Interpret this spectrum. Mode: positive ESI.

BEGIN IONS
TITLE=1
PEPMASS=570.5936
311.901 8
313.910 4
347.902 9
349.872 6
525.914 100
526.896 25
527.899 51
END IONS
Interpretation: Reads as inorganic or metal-containing ion. (p = 0.65). Eluted at 294 s.

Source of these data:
Organism: Fungi
Instrument: amaZon X
Preparation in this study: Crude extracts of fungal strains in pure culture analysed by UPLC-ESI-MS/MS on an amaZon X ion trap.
Material: crude extract of pure fungal culture
Setting: root endosphere isolate
Method: UPLC-ESI-MS/MS, amaZon X
Dataset: Metabolomics-based chemotaxonomy of root endophytic fungi - UPLC-ESI-MS/MS dataset
